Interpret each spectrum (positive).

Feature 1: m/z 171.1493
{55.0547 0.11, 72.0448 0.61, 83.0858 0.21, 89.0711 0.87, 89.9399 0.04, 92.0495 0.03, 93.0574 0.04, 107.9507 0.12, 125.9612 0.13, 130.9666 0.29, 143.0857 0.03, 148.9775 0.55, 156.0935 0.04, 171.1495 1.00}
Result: Tentatively 3-Cyclohexyl-1,1-dimethylurea, CN(C)C(=O)NC1CCCCC1 or a related isomer (C9H18N2O, [M+H]+). Estimated probability 0.65. Retention time: 4.0 min.
Fragment ions: 55.0547: C4H7+; 72.0448: C3H6NO+; 83.0858: C6H11+; 89.0711: C3H9N2O+; 171.1495: C9H19N2O+ (precursor)
Ranked candidates for C9H18N2O [M+H]+: 3-Cyclohexyl-1,1-dimethylurea, CN(C)C(=O)NC1CCCCC1 35%; not listed 65%

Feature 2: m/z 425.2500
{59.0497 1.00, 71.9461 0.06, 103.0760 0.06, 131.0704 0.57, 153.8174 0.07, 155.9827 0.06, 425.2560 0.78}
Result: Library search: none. Tentative formulas, best first: C18H37N2O9+ 0.17. Small ions: 131.0704 C6H11O3+, 103.0760 C5H11O2+, 59.0497 C3H7O+. Retention time: 4.0 min.

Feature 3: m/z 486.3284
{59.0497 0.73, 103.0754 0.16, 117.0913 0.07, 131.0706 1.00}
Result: Ion formula probably C23H44N5O6+. This scan alone may not settle the call. Estimated probability 0.75. Retention time: 4.0 min.
Fragment ions: 59.0497: C3H7O+; 103.0754: C5H11O2+; 117.0913: C6H13O2+; 131.0706: C6H11O3+

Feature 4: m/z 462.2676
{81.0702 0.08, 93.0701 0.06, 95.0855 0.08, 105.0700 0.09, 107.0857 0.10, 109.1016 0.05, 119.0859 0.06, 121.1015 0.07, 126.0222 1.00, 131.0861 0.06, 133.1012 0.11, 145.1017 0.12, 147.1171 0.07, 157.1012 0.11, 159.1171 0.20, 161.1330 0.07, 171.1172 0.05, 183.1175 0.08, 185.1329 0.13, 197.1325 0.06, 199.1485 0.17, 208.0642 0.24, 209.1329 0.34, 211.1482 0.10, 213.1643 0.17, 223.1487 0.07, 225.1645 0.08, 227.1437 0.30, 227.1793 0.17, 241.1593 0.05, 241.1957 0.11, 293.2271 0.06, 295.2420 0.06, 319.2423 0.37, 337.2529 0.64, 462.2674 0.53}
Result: Ion formula probably C26H40NO4S+. Estimated probability 0.64. Retention time: 4.0 min.
Fragment ions: 81.0702: C6H9+; 93.0701: C7H9+; 95.0855: C7H11+; 105.0700: C8H9+; 107.0857: C8H11+; 109.1016: C8H13+; 119.0859: C9H11+; 121.1015: C9H13+; 126.0222: C2H8NO3S+; 131.0861: C10H11+; 133.1012: C10H13+; 145.1017: C11H13+; 147.1171: C11H15+; 157.1012: C12H13+; 159.1171: C12H15+; 161.1330: C12H17+; 171.1172: C13H15+; 183.1175: C14H15+; 185.1329: C14H17+; 197.1325: C15H17+; 199.1485: C15H19+; 208.0642: C7H14NO4S+; 209.1329: C16H17+; 211.1482: C16H19+; 213.1643: C16H21+; 223.1487: C17H19+; 225.1645: C17H21+; 227.1437: C16H19O+; 227.1793: C17H23+; 241.1593: C17H21O+; 241.1957: C18H25+; 293.2271: C22H29+; 295.2420: C22H31+; 319.2423: C24H31+; 337.2529: C24H33O+; 462.2674: C26H40NO4S+ (precursor)

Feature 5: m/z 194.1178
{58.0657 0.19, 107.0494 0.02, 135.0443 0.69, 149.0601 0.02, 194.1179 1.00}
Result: Tentatively (4-carboxyphenyl)methyl-trimethylazanium, C[N+](C)(C)Cc1ccc(C(=O)O)cc1 (C11H16NO2, [M]+). Estimated probability 0.58. Retention time: 4.1 min.
Fragment ions: 58.0657: C3H8N+; 135.0443: C8H7O2+; 194.1179: C11H16NO2+ (precursor)
Ranked candidates for C11H16NO2 [M]+: (4-carboxyphenyl)methyl-trimethylazanium, C[N+](C)(C)Cc1ccc(C(=O)O)cc1 58%; (3-carboxyphenyl)methyl-trimethylazanium, C[N+](C)(C)Cc1cccc(C(=O)O)c1 6%; not listed 36%

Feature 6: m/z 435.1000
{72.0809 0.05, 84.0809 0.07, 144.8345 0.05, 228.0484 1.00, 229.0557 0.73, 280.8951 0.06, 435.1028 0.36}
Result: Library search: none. Tentative formulas, best first: C14H19N4O12+ 0.32. Small ions: 84.0809 C5H10N+, 72.0809 C4H10N+. Retention time: 4.1 min.

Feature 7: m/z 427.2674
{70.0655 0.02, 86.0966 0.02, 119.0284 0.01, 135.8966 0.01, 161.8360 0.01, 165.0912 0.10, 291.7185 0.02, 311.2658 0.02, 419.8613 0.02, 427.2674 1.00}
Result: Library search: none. No confident formula. Small ions: 86.0966 C5H12N+, 70.0655 C4H8N+. Commonly read as 86.0966 (leucine or isoleucine immonium), though other structures fit. Retention time: 4.1 min.

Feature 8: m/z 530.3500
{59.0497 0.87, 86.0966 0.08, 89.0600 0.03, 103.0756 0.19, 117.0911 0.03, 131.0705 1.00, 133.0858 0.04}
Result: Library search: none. Tentative formulas, best first: C31H48NO6+ 0.18. Small ions: 131.0705 C6H11O3+, 103.0756 C5H11O2+, 86.0966 C5H12N+, 59.0497 C3H7O+. Retention time: 4.1 min.

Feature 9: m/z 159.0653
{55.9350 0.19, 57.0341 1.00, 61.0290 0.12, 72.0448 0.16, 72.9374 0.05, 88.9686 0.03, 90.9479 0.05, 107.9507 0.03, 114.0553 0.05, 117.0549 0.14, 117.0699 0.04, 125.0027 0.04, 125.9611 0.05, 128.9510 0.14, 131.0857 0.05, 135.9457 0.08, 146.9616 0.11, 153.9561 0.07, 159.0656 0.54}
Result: Ion formula probably C7H11O4+. May be an in-source fragment. Estimated probability 0.74. Retention time: 4.1 min.
Fragment ions: 57.0341: C3H5O+; 61.0290: C2H5O2+; 117.0549: C5H9O3+; 159.0656: C7H11O4+ (precursor)

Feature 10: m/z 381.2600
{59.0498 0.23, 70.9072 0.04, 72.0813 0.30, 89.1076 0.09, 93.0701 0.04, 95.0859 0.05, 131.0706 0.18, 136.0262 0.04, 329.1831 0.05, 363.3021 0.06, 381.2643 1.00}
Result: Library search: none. Tentative formulas, best first: C17H37N2O7+ 0.20. Small ions: 131.0706 C6H11O3+, 95.0859 C7H11+, 93.0701 C7H9+, 89.1076 C4H13N2+, 72.0813 C4H10N+, 59.0498 C3H7O+. Retention time: 4.1 min.

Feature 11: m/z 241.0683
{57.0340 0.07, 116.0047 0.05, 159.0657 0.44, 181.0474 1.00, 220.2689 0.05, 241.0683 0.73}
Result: Likely triacetin, CC(=O)OCC(COC(C)=O)OC(C)=O (C9H14O6, [M+Na]+). Estimated probability 0.78. Retention time: 4.1 min.
Fragment ions: 57.0340: C3H5O+; 159.0657: C7H11O4+; 181.0474: C7H10NaO4+; 241.0683: C9H14NaO6+ (precursor)
Ranked candidates for C9H14O6 [M+Na]+: triacetin, CC(=O)OCC(COC(C)=O)OC(C)=O 78%; not listed 22%

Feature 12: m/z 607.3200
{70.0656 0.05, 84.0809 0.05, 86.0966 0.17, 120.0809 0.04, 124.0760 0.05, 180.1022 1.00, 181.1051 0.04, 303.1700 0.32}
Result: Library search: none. No confident formula. Small ions: 86.0966 C5H12N+, 84.0809 C5H10N+. Commonly read as 86.0966 (leucine or isoleucine immonium), though other structures fit. Retention time: 4.1 min.

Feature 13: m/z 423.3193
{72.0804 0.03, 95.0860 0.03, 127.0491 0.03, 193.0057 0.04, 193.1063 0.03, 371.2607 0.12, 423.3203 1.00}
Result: Ion formula C22H44N2NaO4+; adduct and structure open. This ion alone may not settle the call. Retention time: 4.1 min.

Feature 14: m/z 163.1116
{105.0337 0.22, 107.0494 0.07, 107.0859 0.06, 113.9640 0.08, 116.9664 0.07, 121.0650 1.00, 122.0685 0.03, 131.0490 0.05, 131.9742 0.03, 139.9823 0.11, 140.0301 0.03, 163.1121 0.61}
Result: C11H15O+; most likely C11H14O as [M+H]+. No structure assigned. Estimated probability 0.85. Retention time: 4.2 min.
Fragment ions: 105.0337: C7H5O+; 107.0494: C7H7O+; 107.0859: C8H11+; 121.0650: C8H9O+; 163.1121: C11H15O+ (precursor)
Ranked candidates for C11H14O [M+H]+: 4'-Isopropylacetophenone, CC(=O)c1ccc(C(C)C)cc1 44%; not listed 56%

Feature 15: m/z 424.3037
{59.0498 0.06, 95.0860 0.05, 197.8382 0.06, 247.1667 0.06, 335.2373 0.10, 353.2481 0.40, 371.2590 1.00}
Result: Tentatively 7-Ketodeoxycholic acid, CC(CCC(=O)O)C1CCC2C3C(=O)CC4CC(O)CCC4(C)C3CC(O)C12C or a related isomer (C24H38O5, [M+NH4]+). Estimated probability 0.57. Retention time: 4.2 min.
Fragment ions: 59.0498: C3H7O+; 95.0860: C7H11+; 335.2373: C24H31O+; 353.2481: C24H33O2+; 371.2590: C24H35O3+
Ranked candidates for C24H38O5 [M+NH4]+: 7-Ketodeoxycholic acid, CC(CCC(=O)O)C1CCC2C3C(=O)CC4CC(O)CCC4(C)C3CC(O)C12C 28%; CC(CCC(=O)O)C1CCC2C3C(=O)C(O)C4CC(O)CCC4(C)C3CCC12C 3%; not listed 69%

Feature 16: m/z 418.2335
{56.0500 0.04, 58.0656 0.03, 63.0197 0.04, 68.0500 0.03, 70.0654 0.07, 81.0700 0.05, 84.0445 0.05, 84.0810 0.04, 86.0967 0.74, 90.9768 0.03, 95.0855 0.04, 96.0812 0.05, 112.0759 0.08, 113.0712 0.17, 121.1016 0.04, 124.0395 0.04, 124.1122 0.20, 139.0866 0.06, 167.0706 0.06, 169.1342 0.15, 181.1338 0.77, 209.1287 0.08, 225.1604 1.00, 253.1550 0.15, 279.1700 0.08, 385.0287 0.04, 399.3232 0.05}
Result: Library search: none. Tentative formulas, best first: C22H32N3O5+ 0.55. The first would be C22H31N3O5 as [M+H]+. If C22H32N3O5+: peaks explained: 279.1700 C15H23N2O3+, 253.1550 C13H21N2O3+, 225.1604 C12H21N2O2+, 209.1287 C11H17N2O2+, 181.1338 C10H17N2O+, 169.1342 C9H17N2O+, 167.0706 C9H11O3+, 139.0866 C7H11N2O+, 124.1122 C8H14N+, 124.0395 C6H6NO2+, 113.0712 C5H9N2O+, 112.0759 C6H10NO+, 96.0812 C6H10N+, 86.0967 C5H12N+, 84.0810 C5H10N+, 84.0445 C4H6NO+, 81.0700 C6H9+, 70.0654 C4H8N+. Retention time: 4.3 min.

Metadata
Species: Mus musculus
Instrument: Q Exactive
Preparation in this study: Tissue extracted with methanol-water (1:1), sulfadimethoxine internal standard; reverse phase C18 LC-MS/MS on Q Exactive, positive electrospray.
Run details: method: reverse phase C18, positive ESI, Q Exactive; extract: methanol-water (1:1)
Data set: ABX 3D Mouse Plates 1-16
Repository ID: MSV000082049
